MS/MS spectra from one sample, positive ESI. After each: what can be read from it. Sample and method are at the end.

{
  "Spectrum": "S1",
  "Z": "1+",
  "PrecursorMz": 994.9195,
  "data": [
  {"mz": 69.0707, "intensity": 27.1, "assignment": "C5H9+"},
  {"mz": 71.0864, "intensity": 65.0, "assignment": "C5H11+"},
  {"mz": 79.0550, "intensity": 26.9, "assignment": "C6H7+"},
  {"mz": 81.0707, "intensity": 37.9, "assignment": "C6H9+"},
  {"mz": 85.1020, "intensity": 46.4, "assignment": "C6H13+"},
  {"mz": 91.0549, "intensity": 41.9, "assignment": "C7H7+"},
  {"mz": 95.0862, "intensity": 33.7, "assignment": "C7H11+"},
  {"mz": 649.6501, "intensity": 100.0},
  {"mz": 709.6145, "intensity": 24.4},
  {"mz": 737.6455, "intensity": 88.8}
]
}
Best ion formula, uncertain: C65H120NO5+. This ion alone may not settle the call. Estimated probability 0.56. Eluted at 12.1 min. CE 40.

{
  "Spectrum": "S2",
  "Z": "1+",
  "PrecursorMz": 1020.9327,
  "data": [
  {"mz": 71.0864, "intensity": 50.3, "assignment": "C5H11+"},
  {"mz": 79.0551, "intensity": 13.9, "assignment": "C6H7+"},
  {"mz": 81.0707, "intensity": 17.2, "assignment": "C6H9+"},
  {"mz": 85.1020, "intensity": 36.6, "assignment": "C6H13+"},
  {"mz": 91.0550, "intensity": 17.9, "assignment": "C7H7+"},
  {"mz": 95.0863, "intensity": 15.9, "assignment": "C7H11+"},
  {"mz": 311.2368, "intensity": 11.0},
  {"mz": 609.5253, "intensity": 22.6},
  {"mz": 675.6658, "intensity": 100.0},
  {"mz": 737.6467, "intensity": 14.1, "assignment": "C49H85O4+"}
]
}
Best ion formula, uncertain: C67H122NO5+. This ion alone may not settle the call. Estimated probability 0.85. Eluted at 12.1 min. CE 40.

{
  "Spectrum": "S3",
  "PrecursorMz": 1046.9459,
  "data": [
  {"mz": 74.0973, "intensity": 7.6, "assignment": "C4H12N+"},
  {"mz": 79.0550, "intensity": 6.2, "assignment": "C6H7+"},
  {"mz": 81.0707, "intensity": 6.6, "assignment": "C6H9+"},
  {"mz": 85.1020, "intensity": 10.9, "assignment": "C6H13+"},
  {"mz": 88.1128, "intensity": 19.0, "assignment": "C5H14N+"},
  {"mz": 91.0550, "intensity": 9.2, "assignment": "C7H7+"},
  {"mz": 102.1283, "intensity": 100.0, "assignment": "C6H16N+"},
  {"mz": 761.6450, "intensity": 23.0, "assignment": "C49H86NaO4+"},
  {"mz": 763.6613, "intensity": 10.4, "assignment": "C49H88NaO4+"},
  {"mz": 789.6757, "intensity": 11.4, "assignment": "C51H90NaO4+"}
]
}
Best ion formula, uncertain: C67H125NNaO5+. This ion alone may not settle the call. Estimated probability 0.67. The spectrum may be mixed. Eluted at 12.1 min. CE 40.

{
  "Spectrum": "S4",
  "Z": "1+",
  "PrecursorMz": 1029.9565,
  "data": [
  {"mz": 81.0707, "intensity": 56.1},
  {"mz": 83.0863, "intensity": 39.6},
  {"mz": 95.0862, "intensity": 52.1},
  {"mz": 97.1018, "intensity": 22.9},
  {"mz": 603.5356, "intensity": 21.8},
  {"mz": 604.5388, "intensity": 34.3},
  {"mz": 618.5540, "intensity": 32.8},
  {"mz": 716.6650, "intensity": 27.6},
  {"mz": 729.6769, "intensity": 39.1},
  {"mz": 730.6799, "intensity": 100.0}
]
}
Best ion formula, uncertain: C66H126NO6+. What was isolated is the M+1 isotope of that ion. Eluted at 12.1 min. CE 40.

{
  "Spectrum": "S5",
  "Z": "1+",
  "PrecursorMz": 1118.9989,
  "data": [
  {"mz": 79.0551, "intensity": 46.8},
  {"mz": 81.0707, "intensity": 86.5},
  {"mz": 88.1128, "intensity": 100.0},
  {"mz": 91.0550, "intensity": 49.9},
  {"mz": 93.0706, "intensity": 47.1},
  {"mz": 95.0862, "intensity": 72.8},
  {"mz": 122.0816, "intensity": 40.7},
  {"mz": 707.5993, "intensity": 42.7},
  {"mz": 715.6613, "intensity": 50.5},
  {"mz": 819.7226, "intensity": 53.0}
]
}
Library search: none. Formula: undetermined. Fragments with one fitting formula: 122.0816 C4H12NO3+, 95.0862 C7H11+, 93.0706 C7H9+, 91.0550 C7H7+, 88.1128 C5H14N+, 81.0707 C6H9+, 79.0551 C6H7+. Commonly read as 91.0550 (benzyl or tropylium), though other structures fit. Eluted at 12.1 min. CE 40.

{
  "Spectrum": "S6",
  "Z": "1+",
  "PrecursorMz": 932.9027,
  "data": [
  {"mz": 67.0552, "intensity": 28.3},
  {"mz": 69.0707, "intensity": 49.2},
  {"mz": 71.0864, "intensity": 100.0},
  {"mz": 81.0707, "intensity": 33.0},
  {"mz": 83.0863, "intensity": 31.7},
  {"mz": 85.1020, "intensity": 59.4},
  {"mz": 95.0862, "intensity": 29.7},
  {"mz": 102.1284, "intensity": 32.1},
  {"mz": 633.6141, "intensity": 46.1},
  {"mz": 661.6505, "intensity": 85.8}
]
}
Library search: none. Formula: undetermined. Fragments with one fitting formula: 102.1284 C6H16N+, 95.0862 C7H11+, 85.1020 C6H13+, 83.0863 C6H11+, 81.0707 C6H9+, 71.0864 C5H11+, 69.0707 C5H9+, 67.0552 C5H7+. Eluted at 12.1 min. CE 40.

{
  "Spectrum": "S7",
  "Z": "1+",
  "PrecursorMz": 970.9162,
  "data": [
  {"mz": 69.0707, "intensity": 55.0, "assignment": "C5H9+"},
  {"mz": 71.0864, "intensity": 100.0, "assignment": "C5H11+"},
  {"mz": 81.0707, "intensity": 62.3, "assignment": "C6H9+"},
  {"mz": 83.0864, "intensity": 40.5, "assignment": "C6H11+"},
  {"mz": 85.1019, "intensity": 68.0, "assignment": "C6H13+"},
  {"mz": 95.0862, "intensity": 61.4, "assignment": "C7H11+"},
  {"mz": 619.6031, "intensity": 72.1},
  {"mz": 647.6382, "intensity": 34.0, "assignment": "C43H83O3+"},
  {"mz": 687.6288, "intensity": 73.2},
  {"mz": 713.6450, "intensity": 48.5}
]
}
Best ion formula, uncertain: C63H120NO5+. This ion alone may not settle the call. Estimated probability 0.90. Eluted at 12.1 min. CE 40.

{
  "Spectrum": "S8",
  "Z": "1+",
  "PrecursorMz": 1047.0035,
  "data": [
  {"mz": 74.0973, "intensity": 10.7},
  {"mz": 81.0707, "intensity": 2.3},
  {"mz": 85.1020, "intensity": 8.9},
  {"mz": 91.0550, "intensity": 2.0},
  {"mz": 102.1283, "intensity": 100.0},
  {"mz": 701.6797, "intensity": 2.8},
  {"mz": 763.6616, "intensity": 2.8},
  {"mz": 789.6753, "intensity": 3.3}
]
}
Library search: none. Formula: undetermined. Fragments with one fitting formula: 102.1283 C6H16N+, 85.1020 C6H13+, 74.0973 C4H12N+. Eluted at 12.1 min. CE 40.

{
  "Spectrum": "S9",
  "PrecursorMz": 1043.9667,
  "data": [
  {"mz": 81.0707, "intensity": 91.1, "assignment": "C6H9+"},
  {"mz": 83.0863, "intensity": 46.0, "assignment": "C6H11+"},
  {"mz": 88.1128, "intensity": 100.0, "assignment": "C5H14N+"},
  {"mz": 95.0862, "intensity": 81.7, "assignment": "C7H11+"},
  {"mz": 631.5582, "intensity": 46.9, "assignment": "C40H73NO4+•"},
  {"mz": 632.5644, "intensity": 41.6, "assignment": "C40H74NO4+"},
  {"mz": 717.6660, "intensity": 44.2, "assignment": "C46H87NO4+•"},
  {"mz": 718.6718, "intensity": 36.7},
  {"mz": 743.6830, "intensity": 59.4, "assignment": "C48H89NO4+•"},
  {"mz": 744.6877, "intensity": 58.2}
]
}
Best ion formula, uncertain: C66H127N2O6+. This ion alone may not settle the call. Estimated probability 0.79. Eluted at 12.1 min. CE 40.

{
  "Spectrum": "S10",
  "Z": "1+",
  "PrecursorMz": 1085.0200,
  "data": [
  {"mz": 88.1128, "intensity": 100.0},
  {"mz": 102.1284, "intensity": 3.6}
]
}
Best ion formula, uncertain: C70H134NO6+. Estimated probability 0.79. Eluted at 12.1 min. CE 40.

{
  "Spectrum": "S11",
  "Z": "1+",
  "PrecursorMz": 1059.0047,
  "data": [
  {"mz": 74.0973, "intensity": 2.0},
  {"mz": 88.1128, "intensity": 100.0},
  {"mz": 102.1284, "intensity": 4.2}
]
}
Best ion formula, uncertain: C68H132NO6+. This scan alone may not settle the call. Estimated probability 0.70. Eluted at 12.1 min. CE 40.

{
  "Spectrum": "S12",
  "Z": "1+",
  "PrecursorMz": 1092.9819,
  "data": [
  {"mz": 79.0550, "intensity": 42.5, "assignment": "C6H7+"},
  {"mz": 81.0707, "intensity": 80.7, "assignment": "C6H9+"},
  {"mz": 83.0863, "intensity": 31.1, "assignment": "C6H11+"},
  {"mz": 88.1128, "intensity": 100.0, "assignment": "C5H14N+"},
  {"mz": 91.0550, "intensity": 41.7, "assignment": "C7H7+"},
  {"mz": 93.0706, "intensity": 40.2, "assignment": "C7H9+"},
  {"mz": 95.0862, "intensity": 68.7, "assignment": "C7H11+"},
  {"mz": 122.0816, "intensity": 91.8, "assignment": "C4H12NO3+"},
  {"mz": 687.6299, "intensity": 42.0, "assignment": "C43H84NaO4+"},
  {"mz": 793.7089, "intensity": 46.6, "assignment": "C51H94NaO4+"}
]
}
Best ion formula, uncertain: C69H131NNaO6+. This ion alone may not settle the call. Estimated probability 0.52. Eluted at 12.1 min. CE 40.

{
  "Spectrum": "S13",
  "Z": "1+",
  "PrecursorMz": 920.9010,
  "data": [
  {"mz": 67.0551, "intensity": 17.4, "assignment": "C5H7+"},
  {"mz": 69.0707, "intensity": 24.3, "assignment": "C5H9+"},
  {"mz": 71.0864, "intensity": 91.7, "assignment": "C5H11+"},
  {"mz": 85.1020, "intensity": 52.3, "assignment": "C6H13+"},
  {"mz": 95.0862, "intensity": 18.2, "assignment": "C7H11+"},
  {"mz": 537.5252, "intensity": 51.2},
  {"mz": 565.5551, "intensity": 25.6},
  {"mz": 647.6343, "intensity": 100.0},
  {"mz": 661.6144, "intensity": 25.4},
  {"mz": 675.6675, "intensity": 21.9, "assignment": "C45H87O3+"}
]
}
Composition C59H118NO5+; not identified further. Likely class: Glycerolipids. Estimated probability 0.98. Eluted at 12.1 min. CE 40.

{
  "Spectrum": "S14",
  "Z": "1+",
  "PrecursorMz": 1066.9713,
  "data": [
  {"mz": 79.0550, "intensity": 45.8, "assignment": "C6H7+"},
  {"mz": 81.0707, "intensity": 100.0, "assignment": "C6H9+"},
  {"mz": 83.0863, "intensity": 42.2, "assignment": "C6H11+"},
  {"mz": 88.1128, "intensity": 34.7},
  {"mz": 93.0705, "intensity": 48.5, "assignment": "C7H9+"},
  {"mz": 95.0862, "intensity": 87.2, "assignment": "C7H11+"},
  {"mz": 655.5663, "intensity": 43.0},
  {"mz": 657.5820, "intensity": 40.8},
  {"mz": 715.6605, "intensity": 37.6},
  {"mz": 767.6918, "intensity": 73.5}
]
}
Best ion formula, uncertain: C69H128NO6+. This scan alone may not settle the call. Estimated probability 0.83. Eluted at 12.1 min. CE 40.

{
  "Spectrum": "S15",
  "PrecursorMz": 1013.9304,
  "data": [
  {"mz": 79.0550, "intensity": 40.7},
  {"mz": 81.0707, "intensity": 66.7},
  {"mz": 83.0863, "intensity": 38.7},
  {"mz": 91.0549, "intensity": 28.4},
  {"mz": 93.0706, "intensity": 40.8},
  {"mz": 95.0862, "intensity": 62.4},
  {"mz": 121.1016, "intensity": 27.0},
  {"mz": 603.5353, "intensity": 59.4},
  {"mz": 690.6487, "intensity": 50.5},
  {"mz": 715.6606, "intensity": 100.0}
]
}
Composition C65H122NO6+; not identified further. What was isolated is the M+1 isotope of that ion. Estimated probability 0.96. Eluted at 12.1 min. CE 40.

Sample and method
Organism: Homo sapiens
MS platform: Thermo Q Exactive HF hybrid Orbitrap
This injection: time: 4 days; treatment: mock infection (DMEM only); material: A549 cells; strain: A549
Title: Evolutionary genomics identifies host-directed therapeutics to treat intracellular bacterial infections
